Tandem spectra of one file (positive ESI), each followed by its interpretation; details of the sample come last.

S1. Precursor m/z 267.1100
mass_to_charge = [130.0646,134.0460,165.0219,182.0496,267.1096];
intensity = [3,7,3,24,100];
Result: Tentative composition C14H16N2NaO2+. Another ion of the same compound would help confirm this. RT = 4.1 min

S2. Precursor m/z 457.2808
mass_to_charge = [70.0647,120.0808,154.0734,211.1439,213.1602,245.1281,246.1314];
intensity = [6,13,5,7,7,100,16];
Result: Small ions: 120.0808 C8H10N+, 70.0647 C4H8N+. Candidate ion formulas, none certain: C25H37N4O4+ (score 0.29, explains 100%). RT = 4.2 min

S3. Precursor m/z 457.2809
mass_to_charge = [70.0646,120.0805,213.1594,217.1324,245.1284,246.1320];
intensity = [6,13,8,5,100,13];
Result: Small ions: 120.0805 C8H10N+, 70.0646 C4H8N+. Candidate ion formulas, none certain: C25H37N4O4+ (score 0.26, explains 100%). RT = 4.2 min

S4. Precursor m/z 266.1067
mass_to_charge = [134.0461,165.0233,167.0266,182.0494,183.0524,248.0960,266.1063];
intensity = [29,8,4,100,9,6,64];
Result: Peaks explained: 248.0960 C11H14N5S+, 182.0494 C6H8N5S+, 165.0233 C6H5N4S+, 134.0461 C5H4N5+. [M+H]+ of C11H15N5OS, probably CSc1nc(NCC=C(C)CO)c2[nH]cnc2n1. Confidence 0.73. RT = 4.3 min.
Structure candidates for C11H15N5OS [M+H]+, most likely first: 0.73 CSc1nc(NCC=C(C)CO)c2[nH]cnc2n1; 0.27 not listed

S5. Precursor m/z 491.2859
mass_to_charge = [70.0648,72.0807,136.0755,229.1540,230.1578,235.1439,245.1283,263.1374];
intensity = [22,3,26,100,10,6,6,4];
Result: Peaks explained: 229.1540 C11H21N2O3+, 136.0755 C8H10NO+, 70.0648 C4H8N+. [M+H]+ of C25H38N4O6; a weak lead is tyrosyl-l-valyl-l-prolyl-l-leucine, CC(C)CC(NC(=O)C1CCCN1C(=O)C(NC(=O)C(N)Cc1ccc(O)cc1)C(C)C)C(=O)O or something close to it. Confidence 0.52. RT = 4.3 min.
Structure candidates for C25H38N4O6 [M+H]+, most likely first: 0.27 tyrosyl-l-valyl-l-prolyl-l-leucine, CC(C)CC(NC(=O)C1CCCN1C(=O)C(NC(=O)C(N)Cc1ccc(O)cc1)C(C)C)C(=O)O; 0.04 CCC(C)C(NC(=O)C1CCCN1C(=O)C(NC(=O)C(N)Cc1ccc(O)cc1)C(C)C)C(=O)O (in silico); 0.69 not listed

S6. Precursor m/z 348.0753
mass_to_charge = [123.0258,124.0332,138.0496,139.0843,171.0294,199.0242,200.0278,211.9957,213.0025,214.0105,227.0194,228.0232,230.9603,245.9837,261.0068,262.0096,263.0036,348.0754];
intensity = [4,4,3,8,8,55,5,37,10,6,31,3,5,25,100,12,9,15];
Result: Tentative composition C14H22NO3S3+. Confidence 0.87. RT = 4.4 min

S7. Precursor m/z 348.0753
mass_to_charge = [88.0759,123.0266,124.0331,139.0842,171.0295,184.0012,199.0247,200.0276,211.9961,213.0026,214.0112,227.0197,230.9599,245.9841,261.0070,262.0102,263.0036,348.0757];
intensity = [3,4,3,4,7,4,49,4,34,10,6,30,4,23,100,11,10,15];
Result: Peaks explained: 261.0070 C10H13O2S3+, 227.0197 C10H11O2S2+, 199.0247 C9H11OS2+. Tentative composition C14H22NO3S3+. Confidence 0.87. RT = 4.4 min

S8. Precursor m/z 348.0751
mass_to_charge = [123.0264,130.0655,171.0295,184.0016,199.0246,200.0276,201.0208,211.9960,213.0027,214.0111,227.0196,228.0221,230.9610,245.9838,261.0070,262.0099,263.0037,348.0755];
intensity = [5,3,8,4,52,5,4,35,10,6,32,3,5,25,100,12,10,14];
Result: Tentative composition C14H22NO3S3+. Confidence 0.87. RT = 4.4 min

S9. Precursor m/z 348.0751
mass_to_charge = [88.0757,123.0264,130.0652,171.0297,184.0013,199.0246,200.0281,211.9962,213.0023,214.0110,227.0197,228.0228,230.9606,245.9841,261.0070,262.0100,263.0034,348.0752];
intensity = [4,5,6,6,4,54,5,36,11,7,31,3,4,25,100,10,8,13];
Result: Tentative composition C14H22NO3S3+. Confidence 0.87. RT = 4.5 min

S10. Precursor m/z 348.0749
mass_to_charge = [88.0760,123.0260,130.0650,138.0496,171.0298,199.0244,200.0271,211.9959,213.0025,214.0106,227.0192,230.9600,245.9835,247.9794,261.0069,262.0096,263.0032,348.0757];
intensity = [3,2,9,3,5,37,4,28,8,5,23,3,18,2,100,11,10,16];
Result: Peaks explained: 261.0069 C10H13O2S3+, 199.0244 C9H11OS2+. Tentative composition C14H22NO3S3+. Confidence 0.87. RT = 4.5 min

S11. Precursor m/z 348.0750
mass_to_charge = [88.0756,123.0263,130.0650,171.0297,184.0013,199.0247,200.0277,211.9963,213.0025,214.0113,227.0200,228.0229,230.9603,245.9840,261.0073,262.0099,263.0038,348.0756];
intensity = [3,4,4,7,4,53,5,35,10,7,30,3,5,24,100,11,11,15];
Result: Peaks explained: 261.0073 C10H13O2S3+, 199.0247 C9H11OS2+. Tentative composition C14H22NO3S3+. Confidence 0.87. RT = 4.5 min

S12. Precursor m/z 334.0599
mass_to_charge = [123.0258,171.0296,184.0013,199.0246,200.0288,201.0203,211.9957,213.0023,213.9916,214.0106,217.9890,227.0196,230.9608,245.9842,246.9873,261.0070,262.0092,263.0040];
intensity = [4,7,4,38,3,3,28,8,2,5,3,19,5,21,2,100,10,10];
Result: Unassigned. RT = 4.6 min

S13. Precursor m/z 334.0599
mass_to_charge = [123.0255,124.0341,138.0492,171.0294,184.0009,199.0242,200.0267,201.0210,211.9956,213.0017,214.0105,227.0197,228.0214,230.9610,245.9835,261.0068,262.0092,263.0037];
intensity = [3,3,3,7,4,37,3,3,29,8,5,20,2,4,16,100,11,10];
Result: Unassigned. RT = 4.6 min

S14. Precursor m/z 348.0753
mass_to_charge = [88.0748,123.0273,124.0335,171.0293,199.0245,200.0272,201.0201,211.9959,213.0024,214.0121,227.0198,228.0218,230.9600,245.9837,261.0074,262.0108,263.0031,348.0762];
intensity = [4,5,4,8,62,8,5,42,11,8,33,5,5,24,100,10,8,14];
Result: Peaks explained: 261.0074 C10H13O2S3+, 230.9600 C8H7O2S3+, 227.0198 C10H11O2S2+, 199.0245 C9H11OS2+, 171.0293 C8H11S2+. Tentative composition C14H22NO3S3+. Confidence 0.87. RT = 4.7 min

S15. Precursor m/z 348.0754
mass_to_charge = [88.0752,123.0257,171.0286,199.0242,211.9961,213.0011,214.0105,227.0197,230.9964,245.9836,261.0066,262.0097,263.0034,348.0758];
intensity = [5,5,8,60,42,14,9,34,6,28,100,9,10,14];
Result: Tentative composition C14H22NO3S3+. Confidence 0.87. RT = 4.7 min

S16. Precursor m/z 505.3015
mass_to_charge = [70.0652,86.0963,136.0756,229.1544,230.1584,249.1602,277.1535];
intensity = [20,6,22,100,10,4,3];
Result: [M+H]+ of C26H40N4O6; a weak lead is CCC(C)C(NC(=O)C1CCCN1C(=O)C(NC(=O)C(N)Cc1ccc(O)cc1)C(C)CC)C(=O)O or something close to it. Confidence 0.53. RT = 4.8 min

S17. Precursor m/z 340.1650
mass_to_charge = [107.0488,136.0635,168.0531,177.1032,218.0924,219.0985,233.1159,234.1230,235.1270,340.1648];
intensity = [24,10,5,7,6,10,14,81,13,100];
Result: C19H22N3O3+; most likely C19H21N3O3 as [M+H]+. No structure assigned. Confidence 0.82. RT = 5.2 min

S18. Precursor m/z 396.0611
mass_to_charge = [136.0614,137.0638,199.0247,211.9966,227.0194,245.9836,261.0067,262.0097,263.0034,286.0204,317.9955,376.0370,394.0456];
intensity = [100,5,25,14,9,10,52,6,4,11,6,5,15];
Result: Small ions: 136.0614 C5H6N5+. Commonly read as 136.0614 (protonated adenine), though other structures fit. Candidate ion formulas, none certain: C14H14N5O7S+ (score 0.10, explains 86%). RT = 5.5 min

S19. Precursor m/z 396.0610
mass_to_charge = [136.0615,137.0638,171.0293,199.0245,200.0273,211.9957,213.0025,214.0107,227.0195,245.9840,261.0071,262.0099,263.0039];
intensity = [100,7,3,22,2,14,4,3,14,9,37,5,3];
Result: Small ions: 136.0615 C5H6N5+. Commonly read as 136.0615 (protonated adenine), though other structures fit. Candidate ion formulas, none certain: C14H14N5O7S+ (score 0.10, explains 91%). RT = 5.6 min

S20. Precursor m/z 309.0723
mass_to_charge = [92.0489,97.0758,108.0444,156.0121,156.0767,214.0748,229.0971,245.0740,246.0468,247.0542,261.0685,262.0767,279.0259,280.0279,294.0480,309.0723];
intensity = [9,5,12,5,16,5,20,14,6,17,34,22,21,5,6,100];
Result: Neutral losses: CH4S to 261.0685. Candidate ion formulas, none certain: C14H17N2O2S2+ (score 0.70, explains 75%). The first would be C14H16N2O2S2 as [M+H]+. Assuming C14H17N2O2S2+: main product ions: 279.0259 C12H11N2O2S2+, 261.0685 C13H13N2O2S+. RT = 5.6 min

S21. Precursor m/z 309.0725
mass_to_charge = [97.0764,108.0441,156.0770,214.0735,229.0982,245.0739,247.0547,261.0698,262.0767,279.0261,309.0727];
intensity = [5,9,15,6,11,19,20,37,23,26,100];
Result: Neutral losses: CH4S to 261.0698. Small ions: 108.0441 C6H6NO+, 97.0764 C5H9N2+. Candidate ion formulas, none certain: C14H17N2O2S2+ (score 0.51, explains 70%). The first would be C14H16N2O2S2 as [M+H]+. RT = 5.7 min

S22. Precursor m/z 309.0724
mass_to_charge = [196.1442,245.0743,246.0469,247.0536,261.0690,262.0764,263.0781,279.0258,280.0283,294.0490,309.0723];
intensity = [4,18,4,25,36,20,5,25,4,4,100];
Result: Neutral losses: CH4S to 261.0690. Candidate ion formulas, none certain: C14H17N2O2S2+ (score 0.73, explains 77%). The first would be C14H16N2O2S2 as [M+H]+. RT = 5.8 min

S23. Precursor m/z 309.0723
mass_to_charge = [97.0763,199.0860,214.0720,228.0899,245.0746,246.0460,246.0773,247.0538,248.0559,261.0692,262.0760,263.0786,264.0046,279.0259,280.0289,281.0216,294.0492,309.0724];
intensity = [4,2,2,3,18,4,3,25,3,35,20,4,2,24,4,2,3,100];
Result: Neutral losses: CH4S to 261.0692. Candidate ion formulas, none certain: C14H17N2O2S2+ (score 0.88, explains 86%). The first would be C14H16N2O2S2 as [M+H]+. Assuming C14H17N2O2S2+: peaks explained: 261.0692 C13H13N2O2S+, 247.0538 C12H11N2O2S+. RT = 5.8 min

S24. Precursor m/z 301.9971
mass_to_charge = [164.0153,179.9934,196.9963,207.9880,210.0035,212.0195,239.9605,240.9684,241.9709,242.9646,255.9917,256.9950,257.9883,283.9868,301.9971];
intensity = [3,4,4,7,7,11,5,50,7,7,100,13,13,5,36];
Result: Likely metal adduct ion. Confidence 0.57. RT = 6.1 min

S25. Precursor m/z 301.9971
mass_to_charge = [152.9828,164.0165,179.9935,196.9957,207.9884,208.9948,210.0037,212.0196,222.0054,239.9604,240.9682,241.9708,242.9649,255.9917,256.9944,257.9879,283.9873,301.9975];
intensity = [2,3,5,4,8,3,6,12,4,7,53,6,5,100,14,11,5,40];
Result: Likely metal adduct ion. Confidence 0.57. RT = 6.2 min

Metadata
Species: Burkholderia
MS platform: impact
Medium: LB
Time: 24 h
Extract: ethyl acetate
Strain: Burkholderia cenocepacia J2315
Project: Burkholderia trimethoprim LB
Repository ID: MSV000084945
